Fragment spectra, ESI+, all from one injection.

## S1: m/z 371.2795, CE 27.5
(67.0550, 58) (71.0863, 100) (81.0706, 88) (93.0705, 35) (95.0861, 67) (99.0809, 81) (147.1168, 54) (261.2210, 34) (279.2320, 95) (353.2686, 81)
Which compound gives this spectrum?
C21H39O5+; most likely C21H38O5 as [M+H]+. No structure assigned.
Fragment ions: 67.0550 C5H7+ | 71.0863 C5H11+ | 81.0706 C6H9+ | 93.0705 C7H9+ | 95.0861 C7H11+ | 99.0809 C6H11O+ | 147.1168 C11H15+ | 261.2210 C18H29O+ | 279.2320 C18H31O2+ (loss of C3H8O3) | 353.2686 C21H37O4+ (loss of H2O)

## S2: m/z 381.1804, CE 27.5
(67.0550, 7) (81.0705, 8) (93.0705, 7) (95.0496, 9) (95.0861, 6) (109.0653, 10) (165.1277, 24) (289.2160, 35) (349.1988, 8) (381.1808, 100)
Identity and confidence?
Best ion formula, uncertain: C19H31ClNaO4+. This spectrum alone may not be enough to confirm it.
Fragment ions: 67.0550 C5H7+ | 81.0705 C6H9+ | 93.0705 C7H9+ | 95.0496 C6H7O+ | 95.0861 C7H11+ | 109.0653 C7H9O+ | 165.1277 C11H17O+ | 289.2160 C19H29O2+ (loss of H2ClNaO2) | 381.1808 C19H31ClNaO4+ precursor

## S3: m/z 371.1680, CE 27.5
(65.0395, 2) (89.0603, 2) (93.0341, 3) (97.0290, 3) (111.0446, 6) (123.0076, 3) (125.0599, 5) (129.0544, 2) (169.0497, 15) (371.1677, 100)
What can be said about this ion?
Best ion formula, uncertain: C16H28NaO8+.
Fragment ions: 65.0395 C5H5+ | 89.0603 C4H9O2+ | 93.0341 C6H5O+ | 97.0290 C5H5O2+ | 111.0446 C6H7O2+ | 125.0599 C7H9O2+ | 129.0544 C6H9O3+ | 169.0497 C8H9O4+ | 371.1677 C16H28NaO8+ precursor

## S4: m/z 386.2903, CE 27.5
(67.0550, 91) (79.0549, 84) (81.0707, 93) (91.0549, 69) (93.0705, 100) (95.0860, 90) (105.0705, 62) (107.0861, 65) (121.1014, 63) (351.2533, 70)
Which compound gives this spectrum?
Tentatively the lipid MG 18:3;O (C21H36O5, [M+NH4]+).
Fragment ions: 67.0550 C5H7+ | 79.0549 C6H7+ | 81.0707 C6H9+ | 91.0549 C7H7+ | 93.0705 C7H9+ | 95.0860 C7H11+ | 105.0705 C8H9+ | 107.0861 C8H11+ | 121.1014 C9H13+ | 351.2533 C21H35O4+ (loss of H2O + NH3)

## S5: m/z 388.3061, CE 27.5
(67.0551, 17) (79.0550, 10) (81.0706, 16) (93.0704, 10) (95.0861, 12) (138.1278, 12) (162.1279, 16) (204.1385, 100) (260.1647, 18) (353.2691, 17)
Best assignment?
Best ion formula, uncertain: C21H42NO5+.
Fragment ions: 67.0551 C5H7+ | 79.0550 C6H7+ | 81.0706 C6H9+ | 93.0704 C7H9+ | 95.0861 C7H11+ | 162.1279 C11H16N+ | 204.1385 C13H18NO+ | 353.2691 C21H37O4+ (loss of H2O + NH3)

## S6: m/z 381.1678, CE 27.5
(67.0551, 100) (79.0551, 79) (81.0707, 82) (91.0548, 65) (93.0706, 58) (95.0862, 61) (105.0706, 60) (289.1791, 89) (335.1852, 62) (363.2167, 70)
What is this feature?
Fragments with one fitting formula: 95.0862 C7H11+, 91.0548 C7H7+. Commonly read as 91.0548 (benzyl or tropylium), though other structures fit.

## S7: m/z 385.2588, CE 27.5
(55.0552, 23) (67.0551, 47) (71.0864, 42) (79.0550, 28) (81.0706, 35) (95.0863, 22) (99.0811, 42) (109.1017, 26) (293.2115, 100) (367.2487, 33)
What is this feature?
Tentatively the lipid MG 18:3;O2 (C21H36O6, [M+H]+).
Fragment ions: 55.0552 C4H7+ | 67.0551 C5H7+ | 71.0864 C5H11+ | 79.0550 C6H7+ | 81.0706 C6H9+ | 95.0863 C7H11+ | 99.0811 C6H11O+ | 109.1017 C8H13+ | 293.2115 C18H29O3+ (loss of C3H8O3) | 367.2487 C21H35O5+ (loss of H2O)

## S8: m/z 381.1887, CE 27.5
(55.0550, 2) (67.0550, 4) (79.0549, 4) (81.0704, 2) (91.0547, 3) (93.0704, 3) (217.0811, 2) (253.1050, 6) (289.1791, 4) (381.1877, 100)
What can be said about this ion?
Fragments with one fitting formula: 93.0704 C7H9+, 91.0547 C7H7+, 81.0704 C6H9+. Commonly read as 91.0547 (benzyl or tropylium), though other structures fit.

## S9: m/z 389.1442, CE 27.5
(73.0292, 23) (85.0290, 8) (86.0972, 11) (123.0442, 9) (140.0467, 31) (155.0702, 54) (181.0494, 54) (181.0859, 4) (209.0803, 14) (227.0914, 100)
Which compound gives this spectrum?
Losses from the precursor: C6H10O5 to 227.0914, C6H12O6 to 209.0803. Fragments with one fitting formula: 155.0702 C8H11O3+, 123.0442 C7H7O2+, 85.0290 C4H5O2+.

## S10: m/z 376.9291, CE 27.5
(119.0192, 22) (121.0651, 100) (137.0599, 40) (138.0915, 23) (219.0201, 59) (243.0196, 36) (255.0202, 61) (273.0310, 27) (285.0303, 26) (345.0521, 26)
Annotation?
Fragments with one fitting formula: 138.0915 C8H12NO+, 137.0599 C8H9O2+, 121.0651 C8H9O+.

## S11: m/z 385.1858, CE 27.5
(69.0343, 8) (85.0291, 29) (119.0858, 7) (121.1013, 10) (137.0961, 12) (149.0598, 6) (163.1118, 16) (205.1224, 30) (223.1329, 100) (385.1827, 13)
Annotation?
C19H29O8+; most likely C19H28O8 as [M+H]+. No structure assigned.
Fragment ions: 69.0343 C4H5O+ | 85.0291 C4H5O2+ | 119.0858 C9H11+ | 121.1013 C9H13+ | 137.0961 C9H13O+ | 149.0598 C9H9O2+ | 163.1118 C11H15O+ | 205.1224 C13H17O2+ | 223.1329 C13H19O3+ | 385.1827 C19H29O8+ precursor

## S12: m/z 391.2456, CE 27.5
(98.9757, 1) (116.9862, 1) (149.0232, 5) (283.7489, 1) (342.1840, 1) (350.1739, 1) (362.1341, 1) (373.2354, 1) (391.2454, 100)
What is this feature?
Best ion formula, uncertain: C21H36NaO5+.
Ranked candidates for C21H36O5 [M+Na]+: Carboprost, CCCCCC(C)(O)C=CC1C(O)CC(O)C1CC=CCCCC(=O)O 0.08 | CCCCCCCc1ccc(OCCOCCOCCOCCO)cc1 (in silico) 0.07 | OCCCCCCCCCc1ccc(OCCOCCOCCO)cc1 (in silico) 0.03 | not listed 0.82
Fragment ions: 149.0232 C8H5O3+ | 373.2354 C21H34NaO4+ (loss of H2O) | 391.2454 C21H36NaO5+ precursor

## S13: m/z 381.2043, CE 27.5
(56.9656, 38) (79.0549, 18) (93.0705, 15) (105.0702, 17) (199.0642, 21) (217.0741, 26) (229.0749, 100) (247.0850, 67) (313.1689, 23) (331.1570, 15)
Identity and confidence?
Fragments with one fitting formula: 105.0702 C8H9+, 93.0705 C7H9+, 79.0549 C6H7+.

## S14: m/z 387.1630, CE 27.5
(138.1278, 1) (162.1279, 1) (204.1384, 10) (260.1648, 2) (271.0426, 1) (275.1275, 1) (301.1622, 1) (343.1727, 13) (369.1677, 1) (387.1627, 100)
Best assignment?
Losses from the precursor: CO2 to 343.1727. Fragments with one fitting formula: 162.1279 C11H16N+, 138.1278 C9H16N+.

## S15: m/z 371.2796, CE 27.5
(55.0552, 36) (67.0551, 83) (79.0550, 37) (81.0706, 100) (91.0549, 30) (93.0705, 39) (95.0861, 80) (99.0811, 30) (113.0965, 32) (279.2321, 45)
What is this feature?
C21H39O5+; most likely C21H38O5 as [M+H]+. No structure assigned.
Fragment ions: 55.0552 C4H7+ | 67.0551 C5H7+ | 79.0550 C6H7+ | 81.0706 C6H9+ | 91.0549 C7H7+ | 93.0705 C7H9+ | 95.0861 C7H11+ | 99.0811 C6H11O+ | 113.0965 C7H13O+ | 279.2321 C18H31O2+ (loss of C3H8O3)

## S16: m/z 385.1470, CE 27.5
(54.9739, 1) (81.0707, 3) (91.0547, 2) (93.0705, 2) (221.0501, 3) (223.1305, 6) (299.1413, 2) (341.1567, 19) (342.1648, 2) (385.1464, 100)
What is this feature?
Best ion formula, uncertain: C16H26NaO9+.
Fragment ions: 81.0707 C6H9+ | 91.0547 C7H7+ | 93.0705 C7H9+ | 223.1305 C11H20NaO3+ | 341.1567 C15H26NaO7+ (loss of CO2) | 385.1464 C16H26NaO9+ precursor

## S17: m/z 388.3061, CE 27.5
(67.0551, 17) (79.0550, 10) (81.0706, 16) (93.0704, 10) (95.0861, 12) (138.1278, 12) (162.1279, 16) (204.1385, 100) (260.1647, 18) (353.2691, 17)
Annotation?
Best ion formula, uncertain: C21H42NO5+.
Fragment ions: 67.0551 C5H7+ | 79.0550 C6H7+ | 81.0706 C6H9+ | 93.0704 C7H9+ | 95.0861 C7H11+ | 162.1279 C11H16N+ | 204.1385 C13H18NO+ | 353.2691 C21H37O4+ (loss of H2O + NH3)

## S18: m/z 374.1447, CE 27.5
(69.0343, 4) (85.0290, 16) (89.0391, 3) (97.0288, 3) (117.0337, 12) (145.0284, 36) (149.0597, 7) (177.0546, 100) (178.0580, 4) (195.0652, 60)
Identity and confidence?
Tentatively COc1cc(C=CC(=O)O)ccc1OC1OC(CO)C(O)C(O)C1O or a related isomer (C16H20O9, [M+NH4]+).
Ranked candidates for C16H20O9 [M+NH4]+: COc1cc(C=CC(=O)O)ccc1OC1OC(CO)C(O)C(O)C1O 0.61 | Feruloyl Hexoside, COc1cc(C=CC(=O)OC2OC(CO)C(O)C(O)C2O)ccc1O 0.12 | not listed 0.27
Fragment ions: 85.0290 C4H5O2+ | 117.0337 C8H5O+ | 145.0284 C9H5O2+ | 149.0597 C9H9O2+ | 177.0546 C10H9O3+ | 195.0652 C10H11O4+

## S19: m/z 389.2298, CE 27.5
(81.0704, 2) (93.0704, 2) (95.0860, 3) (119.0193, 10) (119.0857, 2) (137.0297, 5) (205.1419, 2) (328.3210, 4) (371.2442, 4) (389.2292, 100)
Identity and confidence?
Fragments with one fitting formula: 119.0857 C9H11+, 95.0860 C7H11+, 93.0704 C7H9+, 81.0704 C6H9+.

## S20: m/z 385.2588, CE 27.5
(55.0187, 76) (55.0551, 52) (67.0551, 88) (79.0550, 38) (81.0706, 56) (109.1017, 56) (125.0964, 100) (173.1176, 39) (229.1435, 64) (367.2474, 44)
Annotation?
C21H37O6+; most likely C21H36O6 as [M+H]+. No structure assigned.
Fragment ions: 55.0187 C3H3O+ | 55.0551 C4H7+ | 67.0551 C5H7+ | 79.0550 C6H7+ | 81.0706 C6H9+ | 109.1017 C8H13+ | 125.0964 C8H13O+ | 173.1176 C9H17O3+ | 229.1435 C12H21O4+ | 367.2474 C21H35O5+ (loss of H2O)

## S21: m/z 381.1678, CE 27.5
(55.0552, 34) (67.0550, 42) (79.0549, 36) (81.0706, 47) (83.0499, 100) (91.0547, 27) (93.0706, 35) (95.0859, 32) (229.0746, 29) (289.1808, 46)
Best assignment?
Fragments with one fitting formula: 95.0859 C7H11+, 91.0547 C7H7+. Commonly read as 91.0547 (benzyl or tropylium), though other structures fit.

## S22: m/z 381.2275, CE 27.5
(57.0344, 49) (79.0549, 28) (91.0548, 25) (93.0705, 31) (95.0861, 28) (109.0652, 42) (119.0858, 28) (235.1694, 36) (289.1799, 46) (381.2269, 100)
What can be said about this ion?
Best ion formula, uncertain: C21H33O6+.
Fragment ions: 57.0344 C3H5O+ | 79.0549 C6H7+ | 91.0548 C7H7+ | 93.0705 C7H9+ | 95.0861 C7H11+ | 109.0652 C7H9O+ | 119.0858 C9H11+ | 235.1694 C15H23O2+ | 289.1799 C18H25O3+ (loss of C3H8O3) | 381.2269 C21H33O6+ precursor

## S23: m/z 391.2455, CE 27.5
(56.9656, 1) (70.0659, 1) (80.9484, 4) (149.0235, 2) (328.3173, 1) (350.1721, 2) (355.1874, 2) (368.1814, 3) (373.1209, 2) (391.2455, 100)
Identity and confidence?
Unknown.

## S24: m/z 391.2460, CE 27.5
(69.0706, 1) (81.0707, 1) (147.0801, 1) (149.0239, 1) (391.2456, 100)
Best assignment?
Best ion formula, uncertain: C21H36NaO5+.
Ranked candidates for C21H36O5 [M+Na]+: CC(C)OCC(=O)C=CC1CCC2(OCCO2)C1CCCCCCCO 0.08 | OCCCCCCCCCc1ccc(OCCOCCOCCO)cc1 (in silico) 0.06 | not listed 0.86
Fragment ions: 69.0706 C5H9+ | 81.0707 C6H9+ | 147.0801 C10H11O+ | 149.0239 C8H5O3+ | 391.2456 C21H36NaO5+ precursor

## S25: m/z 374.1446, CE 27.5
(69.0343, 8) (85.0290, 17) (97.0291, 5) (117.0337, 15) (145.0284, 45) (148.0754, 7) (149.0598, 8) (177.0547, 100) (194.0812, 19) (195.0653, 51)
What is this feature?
Tentatively COc1cc(C=CC(=O)O)ccc1OC1OC(CO)C(O)C(O)C1O or a related isomer (C16H20O9, [M+NH4]+).
Ranked candidates for C16H20O9 [M+NH4]+: COc1cc(C=CC(=O)O)ccc1OC1OC(CO)C(O)C(O)C1O 0.60 | Feruloyl Hexoside, COc1cc(C=CC(=O)OC2OC(CO)C(O)C(O)C2O)ccc1O 0.12 | not listed 0.28
Fragment ions: 69.0343 C4H5O+ | 85.0290 C4H5O2+ | 97.0291 C5H5O2+ | 117.0337 C8H5O+ | 145.0284 C9H5O2+ | 149.0598 C9H9O2+ | 177.0547 C10H9O3+ | 194.0812 C10H12NO3+ | 195.0653 C10H11O4+

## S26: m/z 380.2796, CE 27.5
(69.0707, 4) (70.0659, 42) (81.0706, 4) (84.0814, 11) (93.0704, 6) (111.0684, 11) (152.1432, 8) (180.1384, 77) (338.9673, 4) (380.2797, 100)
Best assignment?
Best ion formula, uncertain: C22H38NO4+.
Fragment ions: 69.0707 C5H9+ | 70.0659 C4H8N+ | 81.0706 C6H9+ | 84.0814 C5H10N+ | 93.0704 C7H9+ | 152.1432 C10H18N+ | 180.1384 C11H18NO+ | 380.2797 C22H38NO4+ precursor

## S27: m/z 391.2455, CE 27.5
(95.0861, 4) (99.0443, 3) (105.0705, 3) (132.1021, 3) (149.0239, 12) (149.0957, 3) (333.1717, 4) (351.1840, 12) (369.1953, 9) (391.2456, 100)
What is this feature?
Fragments with one fitting formula: 132.1021 C6H14NO2+, 105.0705 C8H9+, 99.0443 C5H7O2+, 95.0861 C7H11+.

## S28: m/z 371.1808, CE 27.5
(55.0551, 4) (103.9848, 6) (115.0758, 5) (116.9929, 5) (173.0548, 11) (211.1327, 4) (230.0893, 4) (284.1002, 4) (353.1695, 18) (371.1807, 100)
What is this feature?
Losses from the precursor: H2O to 353.1695. Fragments with one fitting formula: 115.0758 C6H11O2+.

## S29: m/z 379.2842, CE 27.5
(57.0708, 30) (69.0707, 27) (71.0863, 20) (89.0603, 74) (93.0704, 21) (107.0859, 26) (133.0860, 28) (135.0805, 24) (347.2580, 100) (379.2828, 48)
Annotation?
Best ion formula, uncertain: C23H39O4+.
Fragment ions: 57.0708 C4H9+ | 69.0707 C5H9+ | 71.0863 C5H11+ | 93.0704 C7H9+ | 107.0859 C8H11+ | 135.0805 C9H11O+ | 347.2580 C22H35O3+ (loss of CH4O) | 379.2828 C23H39O4+ precursor

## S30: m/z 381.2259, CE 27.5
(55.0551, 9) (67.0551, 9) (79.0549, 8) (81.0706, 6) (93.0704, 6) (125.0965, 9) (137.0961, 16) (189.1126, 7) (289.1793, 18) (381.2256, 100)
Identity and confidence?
Best ion formula, uncertain: C21H33O6+.
Fragment ions: 55.0551 C4H7+ | 67.0551 C5H7+ | 79.0549 C6H7+ | 81.0706 C6H9+ | 93.0704 C7H9+ | 125.0965 C8H13O+ | 137.0961 C9H13O+ | 189.1126 C9H17O4+ | 289.1793 C18H25O3+ (loss of C3H8O3) | 381.2256 C21H33O6+ precursor

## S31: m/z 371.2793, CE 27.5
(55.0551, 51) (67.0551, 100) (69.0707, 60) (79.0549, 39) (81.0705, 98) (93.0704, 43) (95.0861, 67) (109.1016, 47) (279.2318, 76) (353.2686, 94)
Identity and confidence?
C21H39O5+; most likely C21H38O5 as [M+H]+. No structure assigned.
Fragment ions: 55.0551 C4H7+ | 67.0551 C5H7+ | 69.0707 C5H9+ | 79.0549 C6H7+ | 81.0705 C6H9+ | 93.0704 C7H9+ | 95.0861 C7H11+ | 109.1016 C8H13+ | 279.2318 C18H31O2+ (loss of C3H8O3) | 353.2686 C21H37O4+ (loss of H2O)

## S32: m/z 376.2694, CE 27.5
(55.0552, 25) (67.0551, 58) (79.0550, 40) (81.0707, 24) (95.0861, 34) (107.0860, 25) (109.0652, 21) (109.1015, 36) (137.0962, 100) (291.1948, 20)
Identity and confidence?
C19H38NO6+; most likely C19H34O6 as [M+NH4]+. No structure assigned.
Fragment ions: 55.0552 C4H7+ | 67.0551 C5H7+ | 79.0550 C6H7+ | 81.0707 C6H9+ | 95.0861 C7H11+ | 107.0860 C8H11+ | 109.0652 C7H9O+ | 109.1015 C8H13+ | 137.0962 C9H13O+

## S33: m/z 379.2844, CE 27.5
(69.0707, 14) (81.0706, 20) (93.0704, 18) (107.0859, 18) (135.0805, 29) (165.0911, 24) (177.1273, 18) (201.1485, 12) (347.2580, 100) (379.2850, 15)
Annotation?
C23H39O4+; most likely C23H38O4 as [M+H]+. No structure assigned.
Fragment ions: 69.0707 C5H9+ | 81.0706 C6H9+ | 93.0704 C7H9+ | 107.0859 C8H11+ | 135.0805 C9H11O+ | 165.0911 C10H13O2+ | 177.1273 C12H17O+ | 201.1485 C11H21O3+ | 347.2580 C22H35O3+ (loss of CH4O) | 379.2850 C23H39O4+ precursor

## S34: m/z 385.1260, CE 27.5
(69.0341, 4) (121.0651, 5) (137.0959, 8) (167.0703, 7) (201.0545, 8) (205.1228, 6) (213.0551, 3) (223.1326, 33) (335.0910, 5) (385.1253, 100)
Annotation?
Ranked ion formulas (unconfirmed): C19H22NaO7+ (score 0.75, explains 68%). Top candidate: [M+Na]+ of C19H22O7. Assuming C19H22NaO7+: main product ions: 223.1326 C13H19O3+, 213.0551 C13H9O3+, 205.1228 C13H17O2+, 201.0545 C12H9O3+, 167.0703 C9H11O3+, 137.0959 C9H13O+, 121.0651 C8H9O+, 69.0341 C4H5O+.

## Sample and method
Species named by the depositors: Sagittaria trifolia
MS platform: Q Exactive
Dataset: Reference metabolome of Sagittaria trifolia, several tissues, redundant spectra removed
